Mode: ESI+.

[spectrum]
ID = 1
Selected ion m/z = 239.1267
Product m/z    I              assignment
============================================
53.043         8
59.052         24
77.041         4
79.063         3
105.034        43             C7H5O+
123.083        2
127.049        4
138.122        4
138.937        3
155.045        6
163.075        100            C10H11O2+
179.060        2
193.159        3
197.094        5
197.140        2
221.151        6
ID: C13H19O4+; most likely C13H18O4 as [M+H]+. No structure assigned. Class: Benzene and substituted derivatives. This scan alone may not settle the call. tR 0.5 min.
Ranked candidates for C13H18O4 [M+H]+: 1-(2-hydroxypropoxy)propan-2-yl benzoate, CC(O)COCC(C)OC(=O)c1ccccc1, p=0.14 | 1-(1-hydroxypropan-2-yloxy)propan-2-yl benzoate, CC(CO)OCC(C)OC(=O)c1ccccc1, p=0.04 | none of these, p=0.82

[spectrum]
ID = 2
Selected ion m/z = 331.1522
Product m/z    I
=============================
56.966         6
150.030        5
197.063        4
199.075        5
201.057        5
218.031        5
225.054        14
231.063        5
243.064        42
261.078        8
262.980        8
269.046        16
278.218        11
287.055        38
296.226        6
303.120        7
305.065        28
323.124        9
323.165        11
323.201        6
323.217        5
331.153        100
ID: Neutral losses: C2H4 to 303.120. tR 0.5 min.

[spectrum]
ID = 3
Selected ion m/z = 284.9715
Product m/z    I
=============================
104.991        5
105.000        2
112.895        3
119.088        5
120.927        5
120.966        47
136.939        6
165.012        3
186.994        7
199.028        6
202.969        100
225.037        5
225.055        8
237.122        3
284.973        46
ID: Likely inorganic or metal-containing ion. tR 0.4 min.

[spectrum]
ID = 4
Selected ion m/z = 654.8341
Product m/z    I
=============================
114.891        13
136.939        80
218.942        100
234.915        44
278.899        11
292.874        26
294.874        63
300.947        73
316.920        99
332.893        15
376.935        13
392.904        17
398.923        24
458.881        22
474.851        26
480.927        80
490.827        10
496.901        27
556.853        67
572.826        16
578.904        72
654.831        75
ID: Likely inorganic or metal-containing ion. tR 0.4 min.

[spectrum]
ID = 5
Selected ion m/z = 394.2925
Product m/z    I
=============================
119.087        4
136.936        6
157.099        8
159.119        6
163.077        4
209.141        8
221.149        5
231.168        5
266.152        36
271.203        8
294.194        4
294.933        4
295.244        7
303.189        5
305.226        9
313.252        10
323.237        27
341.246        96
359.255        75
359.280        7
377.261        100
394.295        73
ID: Tentative composition C23H40NO4+. This scan alone may not settle the call. tR 0.5 min.

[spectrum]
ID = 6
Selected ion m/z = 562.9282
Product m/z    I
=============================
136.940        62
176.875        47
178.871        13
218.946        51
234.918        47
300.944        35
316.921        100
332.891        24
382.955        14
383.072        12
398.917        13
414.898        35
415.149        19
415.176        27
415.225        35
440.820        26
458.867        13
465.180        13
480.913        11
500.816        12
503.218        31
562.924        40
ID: Likely inorganic or metal-containing ion. This scan alone may not settle the call. tR 0.5 min.

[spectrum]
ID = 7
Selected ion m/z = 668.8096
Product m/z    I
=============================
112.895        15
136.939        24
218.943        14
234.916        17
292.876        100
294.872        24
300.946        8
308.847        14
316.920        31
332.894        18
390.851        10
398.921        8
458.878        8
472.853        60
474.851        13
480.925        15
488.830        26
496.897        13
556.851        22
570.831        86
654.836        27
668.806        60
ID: Likely inorganic or metal-containing ion. tR 0.4 min.

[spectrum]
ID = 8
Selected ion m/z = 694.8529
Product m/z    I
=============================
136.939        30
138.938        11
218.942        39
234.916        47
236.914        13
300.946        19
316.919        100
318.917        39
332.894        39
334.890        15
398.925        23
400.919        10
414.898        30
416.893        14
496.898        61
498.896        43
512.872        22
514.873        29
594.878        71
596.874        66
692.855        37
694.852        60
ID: Likely inorganic or metal-containing ion. tR 0.4 min.

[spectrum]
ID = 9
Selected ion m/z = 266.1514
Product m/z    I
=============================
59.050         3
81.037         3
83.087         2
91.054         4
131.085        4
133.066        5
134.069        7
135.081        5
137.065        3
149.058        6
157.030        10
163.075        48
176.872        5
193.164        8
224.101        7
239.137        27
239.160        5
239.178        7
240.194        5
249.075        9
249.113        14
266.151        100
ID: Tentative composition C13H25KNO2+. Another ion of the same compound would help confirm this. tR 0.5 min.

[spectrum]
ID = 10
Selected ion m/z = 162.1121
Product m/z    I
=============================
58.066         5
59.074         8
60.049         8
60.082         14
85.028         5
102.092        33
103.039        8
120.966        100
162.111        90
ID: Ion formula C7H16NO3+; adduct and structure open. tR 0.4 min.

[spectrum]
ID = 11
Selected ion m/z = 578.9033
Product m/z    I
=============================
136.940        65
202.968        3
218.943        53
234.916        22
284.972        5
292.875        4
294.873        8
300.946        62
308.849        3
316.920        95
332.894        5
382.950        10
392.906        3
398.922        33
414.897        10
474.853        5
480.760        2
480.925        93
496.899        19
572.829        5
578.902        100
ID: Likely inorganic or metal-containing ion. tR 0.4 min.

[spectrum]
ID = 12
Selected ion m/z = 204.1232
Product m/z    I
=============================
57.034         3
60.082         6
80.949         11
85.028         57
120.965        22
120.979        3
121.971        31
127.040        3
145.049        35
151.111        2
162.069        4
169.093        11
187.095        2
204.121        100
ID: Neutral losses: C3H9N to 145.049. Low-mass fragments fit 85.028 C4H5O2+, 60.082 C3H10N+, 57.034 C3H5O+. Possible markers: 85.028 (the acylcarnitine marker). tR 0.4 min.

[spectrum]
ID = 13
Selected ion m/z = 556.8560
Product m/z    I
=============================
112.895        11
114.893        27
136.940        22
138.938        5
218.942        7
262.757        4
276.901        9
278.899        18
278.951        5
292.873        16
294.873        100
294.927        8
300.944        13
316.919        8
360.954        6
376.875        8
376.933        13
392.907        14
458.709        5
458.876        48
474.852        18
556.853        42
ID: Likely inorganic or metal-containing ion. tR 0.4 min.

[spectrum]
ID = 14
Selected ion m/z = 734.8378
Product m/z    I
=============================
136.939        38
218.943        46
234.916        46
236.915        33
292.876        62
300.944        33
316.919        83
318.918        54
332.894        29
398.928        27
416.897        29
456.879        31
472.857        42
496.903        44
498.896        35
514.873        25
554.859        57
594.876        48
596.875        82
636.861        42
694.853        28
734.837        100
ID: Neutral losses: H3PO4 to 636.861. Ranked ion formulas (unconfirmed): C19H10BrCl2N2O20+, score 0.15. tR 0.4 min.

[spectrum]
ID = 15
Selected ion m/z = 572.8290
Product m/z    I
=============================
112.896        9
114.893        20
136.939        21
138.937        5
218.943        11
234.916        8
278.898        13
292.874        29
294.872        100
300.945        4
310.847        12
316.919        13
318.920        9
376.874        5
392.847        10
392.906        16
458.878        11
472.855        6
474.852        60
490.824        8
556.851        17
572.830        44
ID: Likely inorganic or metal-containing ion. tR 0.4 min.

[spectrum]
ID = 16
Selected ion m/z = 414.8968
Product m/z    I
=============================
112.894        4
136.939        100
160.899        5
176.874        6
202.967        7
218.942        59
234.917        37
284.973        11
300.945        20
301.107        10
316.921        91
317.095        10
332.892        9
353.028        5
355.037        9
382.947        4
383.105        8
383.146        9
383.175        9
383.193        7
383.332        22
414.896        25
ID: Likely inorganic or metal-containing ion. tR 0.5 min.

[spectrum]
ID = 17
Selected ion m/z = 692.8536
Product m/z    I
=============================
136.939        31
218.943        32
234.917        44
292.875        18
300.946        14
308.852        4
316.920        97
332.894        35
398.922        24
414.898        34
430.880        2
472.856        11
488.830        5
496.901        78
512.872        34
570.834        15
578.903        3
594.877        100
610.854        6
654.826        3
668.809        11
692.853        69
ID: Likely inorganic or metal-containing ion. tR 0.4 min.

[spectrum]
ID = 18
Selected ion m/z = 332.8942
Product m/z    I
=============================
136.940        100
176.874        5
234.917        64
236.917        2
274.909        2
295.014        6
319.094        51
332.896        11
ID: Likely inorganic or metal-containing ion. tR 0.5 min.

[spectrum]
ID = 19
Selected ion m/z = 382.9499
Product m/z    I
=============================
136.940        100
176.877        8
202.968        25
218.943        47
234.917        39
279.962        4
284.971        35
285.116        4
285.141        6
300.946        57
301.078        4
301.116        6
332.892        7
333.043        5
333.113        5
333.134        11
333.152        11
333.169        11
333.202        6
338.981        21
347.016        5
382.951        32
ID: Likely inorganic or metal-containing ion. tR 0.5 min.

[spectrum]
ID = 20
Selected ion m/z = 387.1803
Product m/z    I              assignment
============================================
93.070         3
105.069        98             C8H9+
119.048        3
121.064        15             C8H9O+
129.056        3
136.939        4
147.064        4
173.125        3
243.063        6
267.122        4
269.042        3
287.051        4
289.147        3
296.232        4
305.061        7
305.086        3
331.044        21
331.074        6
331.115        5
331.150        14
331.211        12
387.180        100            precursor
ID: Tentative composition C22H27O6+. tR 0.5 min.
Ranked candidates for C22H26O6 [M+H]+: Cc1ccc(C2OC3COC(c4ccc(C)cc4)OC3C(C(O)CO)O2)cc1, p=0.43 | Cc1cccc(C2OC3COC(c4cccc(C)c4)OC3C(C(O)CO)O2)c1, p=0.05 | Cc1ccc(C2OC3COC(c4ccccc4C)OC3C(C(O)CO)O2)cc1, p=0.05 | none of these, p=0.47

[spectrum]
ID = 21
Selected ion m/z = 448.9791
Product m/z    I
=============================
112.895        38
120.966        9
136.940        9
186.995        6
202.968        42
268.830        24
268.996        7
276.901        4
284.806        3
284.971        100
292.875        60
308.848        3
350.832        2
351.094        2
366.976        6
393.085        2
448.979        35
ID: Likely inorganic or metal-containing ion. tR 0.4 min.

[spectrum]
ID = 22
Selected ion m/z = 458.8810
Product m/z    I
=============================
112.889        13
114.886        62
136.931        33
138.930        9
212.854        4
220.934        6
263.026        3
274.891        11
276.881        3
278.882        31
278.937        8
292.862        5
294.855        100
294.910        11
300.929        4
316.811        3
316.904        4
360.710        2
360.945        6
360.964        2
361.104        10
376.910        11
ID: Likely inorganic or metal-containing ion. tR 0.4 min.

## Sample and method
Species: Mus musculus
Run details: material: plasma; time: 10 months; treatment: maternal control diet, no BPA
Study: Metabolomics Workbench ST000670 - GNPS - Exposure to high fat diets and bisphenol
